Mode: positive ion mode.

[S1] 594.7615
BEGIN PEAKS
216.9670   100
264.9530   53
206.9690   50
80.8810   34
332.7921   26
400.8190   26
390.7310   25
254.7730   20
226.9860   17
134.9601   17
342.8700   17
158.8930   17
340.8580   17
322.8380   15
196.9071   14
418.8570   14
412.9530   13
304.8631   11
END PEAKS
Reads as inorganic or metal-containing ion. It comes off at 7.4 min.

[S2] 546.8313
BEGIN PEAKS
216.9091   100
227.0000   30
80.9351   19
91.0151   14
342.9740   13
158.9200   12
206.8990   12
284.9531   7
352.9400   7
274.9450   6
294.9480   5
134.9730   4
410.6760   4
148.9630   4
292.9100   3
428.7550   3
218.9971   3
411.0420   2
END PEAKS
Reads as inorganic or metal-containing ion. It comes off at 7.3 min.

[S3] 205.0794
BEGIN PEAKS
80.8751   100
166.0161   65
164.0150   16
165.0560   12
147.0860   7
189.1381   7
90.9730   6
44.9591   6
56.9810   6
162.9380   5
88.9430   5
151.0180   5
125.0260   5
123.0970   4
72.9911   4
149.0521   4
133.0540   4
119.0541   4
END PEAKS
Ion formula probably C11H13N2S+. This scan alone may not settle the call. Some main peaks are unassigned, so the spectrum may be mixed. It comes off at 7.3 min.

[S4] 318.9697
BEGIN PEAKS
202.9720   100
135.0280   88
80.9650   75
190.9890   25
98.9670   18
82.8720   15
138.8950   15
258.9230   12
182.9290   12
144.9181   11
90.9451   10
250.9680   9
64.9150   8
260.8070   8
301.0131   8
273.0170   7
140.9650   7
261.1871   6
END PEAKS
Reads as inorganic or metal-containing ion. It comes off at 7.3 min.

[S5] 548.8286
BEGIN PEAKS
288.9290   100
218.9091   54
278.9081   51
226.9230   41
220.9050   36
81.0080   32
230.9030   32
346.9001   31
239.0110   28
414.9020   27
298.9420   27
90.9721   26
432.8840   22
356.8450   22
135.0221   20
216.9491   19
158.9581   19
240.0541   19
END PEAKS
Reads as inorganic or metal-containing ion. It comes off at 7.3 min.

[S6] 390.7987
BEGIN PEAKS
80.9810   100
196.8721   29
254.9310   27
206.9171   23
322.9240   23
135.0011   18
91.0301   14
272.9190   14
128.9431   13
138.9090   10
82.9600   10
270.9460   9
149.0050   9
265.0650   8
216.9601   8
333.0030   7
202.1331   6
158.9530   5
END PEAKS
Reads as inorganic or metal-containing ion. It comes off at 7.3 min.

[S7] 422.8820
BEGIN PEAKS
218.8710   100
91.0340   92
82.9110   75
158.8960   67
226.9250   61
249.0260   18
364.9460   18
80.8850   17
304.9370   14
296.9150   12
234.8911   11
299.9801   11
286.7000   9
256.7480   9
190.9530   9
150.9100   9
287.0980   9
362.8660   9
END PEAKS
Reads as inorganic or metal-containing ion. It comes off at 7.3 min.

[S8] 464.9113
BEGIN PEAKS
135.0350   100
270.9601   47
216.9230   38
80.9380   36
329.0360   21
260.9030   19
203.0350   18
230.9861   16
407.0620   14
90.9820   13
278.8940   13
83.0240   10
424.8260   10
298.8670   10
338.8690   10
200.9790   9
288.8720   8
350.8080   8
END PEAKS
Reads as inorganic or metal-containing ion. It comes off at 7.3 min.

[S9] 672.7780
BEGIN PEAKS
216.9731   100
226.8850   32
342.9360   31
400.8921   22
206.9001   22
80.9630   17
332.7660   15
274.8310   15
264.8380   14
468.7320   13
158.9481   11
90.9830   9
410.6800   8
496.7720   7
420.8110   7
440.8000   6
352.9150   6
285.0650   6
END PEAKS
Reads as inorganic or metal-containing ion. It comes off at 7.3 min.

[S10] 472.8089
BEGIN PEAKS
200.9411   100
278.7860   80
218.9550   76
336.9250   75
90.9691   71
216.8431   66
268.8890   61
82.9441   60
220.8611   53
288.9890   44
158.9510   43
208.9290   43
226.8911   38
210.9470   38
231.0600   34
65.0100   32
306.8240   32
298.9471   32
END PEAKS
Reads as inorganic or metal-containing ion. It comes off at 7.3 min.

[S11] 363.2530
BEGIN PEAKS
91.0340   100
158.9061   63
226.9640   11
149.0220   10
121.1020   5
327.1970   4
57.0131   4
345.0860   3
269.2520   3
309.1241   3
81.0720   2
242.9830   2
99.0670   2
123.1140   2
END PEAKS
Ion formula probably C22H35O4+. Some main peaks are unassigned, so the spectrum may be mixed. It comes off at 7.3 min.

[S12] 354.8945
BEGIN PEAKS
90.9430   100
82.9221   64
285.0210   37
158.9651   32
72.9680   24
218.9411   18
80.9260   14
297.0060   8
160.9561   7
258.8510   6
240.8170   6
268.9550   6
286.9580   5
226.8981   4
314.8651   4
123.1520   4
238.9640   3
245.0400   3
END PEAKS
Reads as inorganic or metal-containing ion. It comes off at 7.4 min.

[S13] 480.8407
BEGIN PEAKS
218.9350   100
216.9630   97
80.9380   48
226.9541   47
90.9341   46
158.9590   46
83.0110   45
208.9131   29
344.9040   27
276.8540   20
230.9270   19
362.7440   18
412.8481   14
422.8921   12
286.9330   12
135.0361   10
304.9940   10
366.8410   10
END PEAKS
Reads as inorganic or metal-containing ion. It comes off at 7.3 min.

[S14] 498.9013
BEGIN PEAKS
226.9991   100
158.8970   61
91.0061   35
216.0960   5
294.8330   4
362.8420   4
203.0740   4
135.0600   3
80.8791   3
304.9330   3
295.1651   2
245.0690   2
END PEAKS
Probably not a sample metabolite as such: salt cluster ion, C7H3O10F6Na6+. This scan alone may not settle the call. It comes off at 7.4 min.

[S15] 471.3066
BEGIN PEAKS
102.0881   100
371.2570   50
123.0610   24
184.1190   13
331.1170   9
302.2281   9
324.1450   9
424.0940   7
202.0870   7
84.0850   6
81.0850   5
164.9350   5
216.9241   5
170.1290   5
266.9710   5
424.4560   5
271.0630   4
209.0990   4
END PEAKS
Ion formula probably C24H43N2O7+. This scan alone may not settle the call. It comes off at 7.3 min.

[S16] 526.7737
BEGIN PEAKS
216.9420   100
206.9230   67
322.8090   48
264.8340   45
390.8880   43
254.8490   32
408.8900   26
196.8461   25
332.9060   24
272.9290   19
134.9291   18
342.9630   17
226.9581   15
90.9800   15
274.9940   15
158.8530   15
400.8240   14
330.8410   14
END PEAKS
Reads as inorganic or metal-containing ion. It comes off at 7.4 min.

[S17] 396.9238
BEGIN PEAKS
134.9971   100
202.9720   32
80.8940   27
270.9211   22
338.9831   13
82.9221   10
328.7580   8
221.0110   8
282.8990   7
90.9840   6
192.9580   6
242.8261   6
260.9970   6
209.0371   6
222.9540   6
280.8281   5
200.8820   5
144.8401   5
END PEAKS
Reads as inorganic or metal-containing ion. It comes off at 7.4 min.

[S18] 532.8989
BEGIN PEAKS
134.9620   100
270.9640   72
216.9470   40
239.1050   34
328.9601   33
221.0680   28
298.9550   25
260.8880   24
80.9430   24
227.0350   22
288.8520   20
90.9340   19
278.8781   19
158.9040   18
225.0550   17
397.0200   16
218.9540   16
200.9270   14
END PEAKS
Reads as inorganic or metal-containing ion. It comes off at 7.3 min.

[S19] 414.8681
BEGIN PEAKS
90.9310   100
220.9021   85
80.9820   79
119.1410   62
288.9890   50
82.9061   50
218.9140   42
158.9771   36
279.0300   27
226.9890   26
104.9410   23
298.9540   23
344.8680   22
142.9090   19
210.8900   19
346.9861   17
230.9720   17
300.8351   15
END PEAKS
Reads as inorganic or metal-containing ion. It comes off at 7.3 min.

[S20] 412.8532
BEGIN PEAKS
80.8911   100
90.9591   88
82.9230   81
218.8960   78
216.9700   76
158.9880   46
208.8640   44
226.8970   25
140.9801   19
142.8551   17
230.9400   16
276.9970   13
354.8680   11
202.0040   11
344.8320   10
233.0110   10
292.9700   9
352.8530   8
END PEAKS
Reads as inorganic or metal-containing ion. It comes off at 7.4 min.

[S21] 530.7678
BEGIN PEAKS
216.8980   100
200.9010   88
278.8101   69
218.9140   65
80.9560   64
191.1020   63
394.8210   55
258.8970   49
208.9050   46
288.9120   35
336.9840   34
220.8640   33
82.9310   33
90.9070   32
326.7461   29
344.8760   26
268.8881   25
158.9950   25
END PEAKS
Reads as inorganic or metal-containing ion. It comes off at 7.4 min.

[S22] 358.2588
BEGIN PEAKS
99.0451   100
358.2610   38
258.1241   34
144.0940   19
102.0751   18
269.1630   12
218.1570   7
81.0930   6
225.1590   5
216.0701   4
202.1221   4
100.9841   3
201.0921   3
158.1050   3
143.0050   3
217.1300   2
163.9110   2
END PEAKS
Ion formula probably C19H36NO5+. This scan alone may not settle the call. It comes off at 7.4 min.

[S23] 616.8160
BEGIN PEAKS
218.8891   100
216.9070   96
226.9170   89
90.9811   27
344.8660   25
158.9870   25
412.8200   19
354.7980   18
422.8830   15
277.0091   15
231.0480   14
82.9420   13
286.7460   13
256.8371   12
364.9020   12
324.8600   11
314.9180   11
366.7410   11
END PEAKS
Reads as inorganic or metal-containing ion. It comes off at 7.3 min.

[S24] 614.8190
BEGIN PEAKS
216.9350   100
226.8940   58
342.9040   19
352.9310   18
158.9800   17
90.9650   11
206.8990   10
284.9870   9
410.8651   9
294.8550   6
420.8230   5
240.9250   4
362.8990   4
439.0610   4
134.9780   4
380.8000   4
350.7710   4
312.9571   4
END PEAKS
Reads as inorganic or metal-containing ion. It comes off at 7.3 min.

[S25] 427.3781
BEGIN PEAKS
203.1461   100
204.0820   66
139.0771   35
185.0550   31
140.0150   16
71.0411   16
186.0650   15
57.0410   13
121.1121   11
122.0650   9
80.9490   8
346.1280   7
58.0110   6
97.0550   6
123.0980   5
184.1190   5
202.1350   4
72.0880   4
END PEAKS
Ion formula C26H51O4+; adduct and structure open. This scan alone may not settle the call. Some main peaks are unassigned, so the spectrum may be mixed. It comes off at 7.3 min.

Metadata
Species: Homo sapiens
Instrument: Orbitrap Eclipse
Preparation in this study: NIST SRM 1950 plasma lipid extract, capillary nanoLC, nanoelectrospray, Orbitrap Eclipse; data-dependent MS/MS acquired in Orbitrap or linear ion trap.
Study design: Lipidomics of NIST SRM 1950 reference plasma was used to test a capillary LC/nanoelectrospray method on an Orbitrap Tribrid instrument. MS/MS acquisition in the Orbitrap analyzer was compared with acquisition in the quadrupole linear ion trap (QLT), each in triplicate.
Method: MS/MS in quadrupole linear ion trap
Material: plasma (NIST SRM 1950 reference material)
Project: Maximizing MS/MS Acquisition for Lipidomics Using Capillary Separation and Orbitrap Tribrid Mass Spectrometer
Keywords: lipidomics, nanoLC, tribrid instrument
